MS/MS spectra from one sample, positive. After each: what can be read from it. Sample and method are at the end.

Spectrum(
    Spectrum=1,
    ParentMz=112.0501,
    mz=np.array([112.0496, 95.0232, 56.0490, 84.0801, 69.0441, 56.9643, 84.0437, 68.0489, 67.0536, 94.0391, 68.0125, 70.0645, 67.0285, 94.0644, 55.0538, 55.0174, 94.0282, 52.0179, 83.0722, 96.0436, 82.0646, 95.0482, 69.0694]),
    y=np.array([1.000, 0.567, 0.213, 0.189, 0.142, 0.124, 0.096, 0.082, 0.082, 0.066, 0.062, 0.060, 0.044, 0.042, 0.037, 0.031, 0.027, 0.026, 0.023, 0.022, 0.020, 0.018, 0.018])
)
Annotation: Tentatively Cytosine, N=c1ccnc(O)[nH]1 or a related isomer (C4H5N3O, [M+H]+). Observed at 1.6 min.
Fragment ions: 52.0179 = C3H2N+ (loss of CH4N2O) | 55.0174 = C3H3O+ (loss of CH3N3) | 56.0490 = C3H6N+ (loss of CN2O) | 67.0285 = C3H3N2+ (loss of CH3NO) | 68.0125 = C3H2NO+ (loss of CH4N2) | 69.0441 = C3H5N2+ (loss of HNCO) | 94.0391 = C4H4N3+ (loss of H2O) | 95.0232 = C4H3N2O+ (loss of NH3) | 112.0496 = C4H6N3O+ (precursor)
Structure candidates for C4H5N3O [M+H]+, most likely first: Cytosine, N=c1ccnc(O)[nH]1: 43% | 1-hydroxypyrimidin-4-imine, N=c1ccn(O)cn1: 5% | none of these: 52%

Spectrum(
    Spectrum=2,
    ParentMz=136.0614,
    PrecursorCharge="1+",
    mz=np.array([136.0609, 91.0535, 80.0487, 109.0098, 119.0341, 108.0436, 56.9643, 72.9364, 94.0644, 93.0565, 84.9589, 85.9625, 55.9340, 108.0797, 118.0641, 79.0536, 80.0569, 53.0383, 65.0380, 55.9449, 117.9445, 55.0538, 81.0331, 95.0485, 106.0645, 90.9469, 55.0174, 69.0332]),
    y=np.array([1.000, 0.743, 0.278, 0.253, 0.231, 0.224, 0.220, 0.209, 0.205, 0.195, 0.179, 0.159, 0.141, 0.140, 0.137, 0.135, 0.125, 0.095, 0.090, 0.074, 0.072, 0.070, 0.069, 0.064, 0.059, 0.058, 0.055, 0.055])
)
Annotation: Tentative composition C5H6N5+. Observed at 1.7 min.

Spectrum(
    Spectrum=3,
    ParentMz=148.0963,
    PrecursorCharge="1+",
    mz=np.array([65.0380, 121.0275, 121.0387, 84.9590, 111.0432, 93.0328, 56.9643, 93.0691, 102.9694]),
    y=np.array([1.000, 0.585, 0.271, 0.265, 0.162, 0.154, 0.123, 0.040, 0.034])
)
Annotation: Composition C6H14NO3+; not identified further. Much of the strong signal is not assigned to this ion. Observed at 1.7 min.

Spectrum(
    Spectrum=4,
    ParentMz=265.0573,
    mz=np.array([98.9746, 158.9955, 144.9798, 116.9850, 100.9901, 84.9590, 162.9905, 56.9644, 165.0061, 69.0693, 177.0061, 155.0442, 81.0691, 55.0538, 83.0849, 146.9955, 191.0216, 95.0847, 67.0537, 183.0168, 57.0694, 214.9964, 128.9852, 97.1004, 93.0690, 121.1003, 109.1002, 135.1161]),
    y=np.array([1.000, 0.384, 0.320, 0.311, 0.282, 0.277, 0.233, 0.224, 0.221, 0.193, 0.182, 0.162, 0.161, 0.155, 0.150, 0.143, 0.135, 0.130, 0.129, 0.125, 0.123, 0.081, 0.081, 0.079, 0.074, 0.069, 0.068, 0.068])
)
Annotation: Low-mass fragments fit 155.0442 C6H7N2O3+, 83.0849 C6H11+, 81.0691 C6H9+, 69.0693 C5H9+, 67.0537 C5H7+, 57.0694 C4H9+, 55.0538 C4H7+. No formula scored well. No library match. Observed at 1.7 min.

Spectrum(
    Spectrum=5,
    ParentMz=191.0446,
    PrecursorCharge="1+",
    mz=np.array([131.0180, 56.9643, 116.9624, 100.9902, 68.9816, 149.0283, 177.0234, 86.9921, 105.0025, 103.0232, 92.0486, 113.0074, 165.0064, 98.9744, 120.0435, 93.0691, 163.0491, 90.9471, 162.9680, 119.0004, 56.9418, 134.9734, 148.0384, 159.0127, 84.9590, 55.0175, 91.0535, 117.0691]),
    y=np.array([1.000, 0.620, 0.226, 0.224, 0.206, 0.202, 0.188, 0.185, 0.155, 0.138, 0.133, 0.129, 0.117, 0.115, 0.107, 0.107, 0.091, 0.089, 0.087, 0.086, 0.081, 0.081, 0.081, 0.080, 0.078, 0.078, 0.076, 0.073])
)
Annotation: Composition C9H7N2O3+; not identified further. Another ion of the same compound would help confirm this. Much of the strong signal is not assigned to this ion. Observed at 1.7 min.

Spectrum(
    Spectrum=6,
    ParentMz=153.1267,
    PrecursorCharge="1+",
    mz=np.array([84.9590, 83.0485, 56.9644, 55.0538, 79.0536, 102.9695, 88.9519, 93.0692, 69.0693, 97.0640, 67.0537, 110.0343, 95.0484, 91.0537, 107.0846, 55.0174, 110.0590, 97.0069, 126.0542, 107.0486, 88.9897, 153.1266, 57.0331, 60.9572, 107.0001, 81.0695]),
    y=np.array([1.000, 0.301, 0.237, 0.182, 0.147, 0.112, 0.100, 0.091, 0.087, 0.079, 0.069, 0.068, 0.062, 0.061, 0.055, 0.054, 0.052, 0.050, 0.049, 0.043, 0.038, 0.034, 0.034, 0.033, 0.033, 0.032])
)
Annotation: Ion C10H17O+, likely [M+H]+ of C10H16O; structure open. Much of the strong signal is not assigned to this ion. Observed at 1.9 min.

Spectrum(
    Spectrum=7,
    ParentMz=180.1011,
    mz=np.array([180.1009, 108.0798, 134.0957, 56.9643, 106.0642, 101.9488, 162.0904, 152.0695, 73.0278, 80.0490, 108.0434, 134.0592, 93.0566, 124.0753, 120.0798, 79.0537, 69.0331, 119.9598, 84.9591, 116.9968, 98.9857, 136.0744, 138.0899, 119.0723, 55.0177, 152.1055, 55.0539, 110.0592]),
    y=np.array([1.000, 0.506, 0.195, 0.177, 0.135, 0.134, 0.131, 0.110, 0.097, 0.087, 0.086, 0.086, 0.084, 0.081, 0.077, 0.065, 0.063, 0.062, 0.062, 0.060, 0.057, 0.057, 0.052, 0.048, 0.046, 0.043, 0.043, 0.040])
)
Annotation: Ion C10H14NO2+, likely [M+H]+ of C10H13NO2; structure open. Observed at 2.0 min.
Fragment ions: 55.0177 = C3H3O+ | 55.0539 = C4H7+ | 69.0331 = C4H5O+ | 73.0278 = C3H5O2+ | 79.0537 = C6H7+ | 80.0490 = C5H6N+ | 93.0566 = C6H7N+• | 106.0642 = C7H8N+ (loss of C3H6O2) | 108.0434 = C6H6NO+ (loss of C4H8O) | 108.0798 = C7H10N+ (loss of C3H4O2) | 110.0592 = C6H8NO+ (loss of C4H6O) | 120.0798 = C8H10N+ (loss of C2H4O2) | 124.0753 = C7H10NO+ (loss of C3H4O) | 134.0592 = C8H8NO+ (loss of C2H6O) | 134.0957 = C9H12N+ (loss of CH2O2) | 136.0744 = C8H10NO+ (loss of C2H4O) | 138.0899 = C8H12NO+ (loss of C2H2O) | 152.0695 = C8H10NO2+ (loss of C2H4) | 152.1055 = C9H14NO+ (loss of CO) | 162.0904 = C10H12NO+ (loss of H2O) | 180.1009 = C10H14NO2+ (precursor)

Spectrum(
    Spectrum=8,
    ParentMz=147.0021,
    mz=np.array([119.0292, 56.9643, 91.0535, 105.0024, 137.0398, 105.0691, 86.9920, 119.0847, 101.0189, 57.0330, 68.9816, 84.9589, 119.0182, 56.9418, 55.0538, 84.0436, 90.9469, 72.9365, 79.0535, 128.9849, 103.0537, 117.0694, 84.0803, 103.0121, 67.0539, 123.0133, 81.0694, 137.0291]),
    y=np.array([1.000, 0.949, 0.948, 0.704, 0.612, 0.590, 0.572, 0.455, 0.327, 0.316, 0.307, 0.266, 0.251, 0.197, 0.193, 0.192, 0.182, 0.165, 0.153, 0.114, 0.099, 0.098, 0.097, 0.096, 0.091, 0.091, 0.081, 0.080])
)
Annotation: No formula scored well. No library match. Observed at 2.0 min.

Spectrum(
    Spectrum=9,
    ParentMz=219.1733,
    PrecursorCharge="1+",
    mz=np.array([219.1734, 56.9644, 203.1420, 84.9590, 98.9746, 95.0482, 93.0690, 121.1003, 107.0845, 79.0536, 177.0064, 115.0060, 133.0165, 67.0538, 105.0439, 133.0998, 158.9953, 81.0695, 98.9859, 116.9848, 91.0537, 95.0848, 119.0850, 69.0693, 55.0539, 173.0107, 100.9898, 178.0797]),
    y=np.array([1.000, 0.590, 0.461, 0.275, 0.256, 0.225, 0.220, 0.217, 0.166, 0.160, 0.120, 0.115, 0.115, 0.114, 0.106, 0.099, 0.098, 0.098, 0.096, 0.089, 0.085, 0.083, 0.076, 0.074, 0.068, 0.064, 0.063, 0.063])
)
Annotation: Ion C15H23O+, likely [M+H]+ of C15H22O; structure open. Class: Prenol lipids. Observed at 2.0 min.
Fragment ions: 55.0539 = C4H7+ | 67.0538 = C5H7+ | 69.0693 = C5H9+ | 79.0536 = C6H7+ | 81.0695 = C6H9+ | 91.0537 = C7H7+ | 93.0690 = C7H9+ | 95.0482 = C6H7O+ | 95.0848 = C7H11+ | 107.0845 = C8H11+ | 119.0850 = C9H11+ | 121.1003 = C9H13+ (loss of C6H10O) | 133.0998 = C10H13+ (loss of C5H10O) | 203.1420 = C14H19O+ (loss of CH4) | 219.1734 = C15H23O+ (precursor)
Structure candidates for C15H22O [M+H]+, most likely first: Muurolladie-3-One, CC1=CC2C(CC1=O)C(C)=CCC2C(C)C: 45% | beta-Sinensal, C=CC(=C)CCC=C(C)CCC=C(C)C=O: 3% | none of these: 52%

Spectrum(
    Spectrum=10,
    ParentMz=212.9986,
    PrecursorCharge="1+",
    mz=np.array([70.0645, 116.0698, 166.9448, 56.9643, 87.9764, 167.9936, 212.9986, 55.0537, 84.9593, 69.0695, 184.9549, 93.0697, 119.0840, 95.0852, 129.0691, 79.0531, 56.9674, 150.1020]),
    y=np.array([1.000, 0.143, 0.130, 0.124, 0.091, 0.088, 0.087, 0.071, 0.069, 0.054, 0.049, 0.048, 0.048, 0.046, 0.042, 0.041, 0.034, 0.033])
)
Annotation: No formula scored well. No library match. Observed at 2.2 min.

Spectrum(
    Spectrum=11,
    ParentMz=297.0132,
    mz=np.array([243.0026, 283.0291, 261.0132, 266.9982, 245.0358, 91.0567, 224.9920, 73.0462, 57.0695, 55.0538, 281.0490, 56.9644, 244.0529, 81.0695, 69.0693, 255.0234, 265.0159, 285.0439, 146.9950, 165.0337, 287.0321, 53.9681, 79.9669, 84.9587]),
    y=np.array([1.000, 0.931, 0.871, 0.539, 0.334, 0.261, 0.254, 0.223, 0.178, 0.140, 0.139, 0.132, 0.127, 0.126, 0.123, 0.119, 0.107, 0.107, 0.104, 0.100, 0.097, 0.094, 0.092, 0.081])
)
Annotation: Low-mass fragments fit 81.0695 C6H9+, 69.0693 C5H9+, 57.0695 C4H9+, 55.0538 C4H7+. No formula scored well. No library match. Observed at 2.2 min.

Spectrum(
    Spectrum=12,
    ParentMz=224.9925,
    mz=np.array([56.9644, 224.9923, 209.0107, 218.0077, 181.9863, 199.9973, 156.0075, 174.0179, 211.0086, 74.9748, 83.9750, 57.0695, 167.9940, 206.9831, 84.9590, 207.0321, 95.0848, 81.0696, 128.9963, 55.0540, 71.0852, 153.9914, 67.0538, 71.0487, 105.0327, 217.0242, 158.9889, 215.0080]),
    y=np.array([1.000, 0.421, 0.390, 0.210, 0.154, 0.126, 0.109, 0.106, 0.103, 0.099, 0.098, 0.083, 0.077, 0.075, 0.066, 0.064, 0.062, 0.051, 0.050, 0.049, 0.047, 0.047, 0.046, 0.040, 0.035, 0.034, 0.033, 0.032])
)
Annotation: Probably not a sample metabolite as such: calcium adduct ion, CaC5H5N4O4+. Observed at 2.2 min.

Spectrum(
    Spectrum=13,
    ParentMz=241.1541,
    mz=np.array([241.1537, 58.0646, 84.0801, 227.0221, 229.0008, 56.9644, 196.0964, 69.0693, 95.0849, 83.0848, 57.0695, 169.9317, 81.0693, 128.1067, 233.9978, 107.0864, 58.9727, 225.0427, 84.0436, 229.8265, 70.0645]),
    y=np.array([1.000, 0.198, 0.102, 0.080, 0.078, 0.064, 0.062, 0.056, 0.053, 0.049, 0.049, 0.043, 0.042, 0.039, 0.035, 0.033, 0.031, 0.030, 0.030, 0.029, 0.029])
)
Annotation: [M+NH4]+ of C12H17NO3; best candidate, uncertain: Ethamivan, CCN(CC)C(=O)c1ccc(O)c(OC)c1. Observed at 2.2 min.
Fragment ions: 57.0695 = C4H9+ | 58.0646 = C3H8N+ | 69.0693 = C5H9+ | 70.0645 = C4H8N+ | 81.0693 = C6H9+ | 83.0848 = C6H11+ | 84.0436 = C4H6NO+ | 84.0801 = C5H10N+ | 95.0849 = C7H11+ | 128.1067 = C7H14NO+ | 241.1537 = C12H21N2O3+ (precursor)
Structure candidates for C12H17NO3 [M+NH4]+, most likely first: Ethamivan, CCN(CC)C(=O)c1ccc(O)c(OC)c1: 57% | none of these: 43%

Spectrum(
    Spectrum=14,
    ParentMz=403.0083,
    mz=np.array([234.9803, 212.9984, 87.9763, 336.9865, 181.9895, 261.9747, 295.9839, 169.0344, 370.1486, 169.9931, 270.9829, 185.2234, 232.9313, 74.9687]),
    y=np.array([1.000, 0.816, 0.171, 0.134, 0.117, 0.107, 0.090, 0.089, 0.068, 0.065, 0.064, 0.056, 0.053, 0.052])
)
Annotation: Likely inorganic or metal-containing ion. Observed at 2.3 min.

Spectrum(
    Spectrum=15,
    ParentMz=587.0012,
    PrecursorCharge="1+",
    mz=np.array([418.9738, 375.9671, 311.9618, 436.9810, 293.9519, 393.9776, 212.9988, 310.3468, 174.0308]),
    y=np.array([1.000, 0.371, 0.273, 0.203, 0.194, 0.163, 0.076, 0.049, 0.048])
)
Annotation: Likely inorganic or metal-containing ion. Observed at 2.3 min.

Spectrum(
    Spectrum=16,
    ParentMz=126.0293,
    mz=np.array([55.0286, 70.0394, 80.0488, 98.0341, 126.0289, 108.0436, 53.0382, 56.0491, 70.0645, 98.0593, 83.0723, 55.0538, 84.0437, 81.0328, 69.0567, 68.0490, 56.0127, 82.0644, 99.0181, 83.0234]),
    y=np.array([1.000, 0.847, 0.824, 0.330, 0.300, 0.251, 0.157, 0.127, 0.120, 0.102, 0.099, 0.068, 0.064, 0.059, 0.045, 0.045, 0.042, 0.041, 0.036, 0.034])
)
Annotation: Ion C4H4N3O2+, likely [M+H]+ of C4H3N3O2; structure open. A better scan would help confirm this. Observed at 2.4 min.
Fragment ions: 55.0286 = C2H3N2+ (loss of C2HNO2) | 56.0127 = C2H2NO+ (loss of C2H2N2O) | 98.0341 = C3H4N3O+ (loss of CO) | 126.0289 = C4H4N3O2+ (precursor)
Structure candidates for C4H3N3O2 [M+H]+, most likely first: 5-iminopyrimidine-2,4-dione, N=C1C=NC(=O)NC1=O: 10% | NC1=NC(=O)C(=O)N=C1 (in silico): 3% | O=c1[nH]c2conc2[nH]1 (in silico): 3% | 4,6-dihydroimidazo[4,5-d][1,3]oxazol-5-one, O=c1[nH]c2ncoc2[nH]1: 3% | none of these: 81%

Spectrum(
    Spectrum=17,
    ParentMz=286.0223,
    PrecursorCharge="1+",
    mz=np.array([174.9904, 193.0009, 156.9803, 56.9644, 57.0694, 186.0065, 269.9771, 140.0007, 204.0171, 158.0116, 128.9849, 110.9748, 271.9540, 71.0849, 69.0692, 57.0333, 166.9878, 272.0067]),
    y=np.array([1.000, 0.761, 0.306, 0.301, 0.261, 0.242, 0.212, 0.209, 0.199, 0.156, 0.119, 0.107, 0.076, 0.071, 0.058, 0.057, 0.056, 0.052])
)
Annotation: Likely metal adduct ion. Observed at 2.5 min.

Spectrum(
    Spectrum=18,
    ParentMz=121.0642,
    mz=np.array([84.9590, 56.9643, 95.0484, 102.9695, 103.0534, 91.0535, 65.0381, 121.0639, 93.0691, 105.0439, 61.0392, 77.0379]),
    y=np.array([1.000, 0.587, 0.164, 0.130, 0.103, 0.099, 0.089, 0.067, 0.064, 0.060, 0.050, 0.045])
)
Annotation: Tentative composition C8H9O+. This spectrum alone may not be enough to confirm it. Much of the strong signal is not assigned to this ion. Observed at 2.6 min.

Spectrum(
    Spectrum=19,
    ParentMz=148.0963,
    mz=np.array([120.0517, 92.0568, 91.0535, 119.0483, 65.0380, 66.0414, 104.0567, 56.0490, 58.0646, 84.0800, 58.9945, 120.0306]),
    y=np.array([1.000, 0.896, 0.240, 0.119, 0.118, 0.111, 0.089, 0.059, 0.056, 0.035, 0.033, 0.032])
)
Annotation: Tentative composition C6H14NO3+. Much of the strong signal is not assigned to this ion. Observed at 2.6 min.

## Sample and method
Source: Homo sapiens
Acquired on: Orbitrap Fusion Lumos
Sample metadata: group: suite 2 material B; extract: cold ethanol protein precipitation; material: plasma (NIST RM 8231 suite); method: C18 HSS T3, positive mode
Title: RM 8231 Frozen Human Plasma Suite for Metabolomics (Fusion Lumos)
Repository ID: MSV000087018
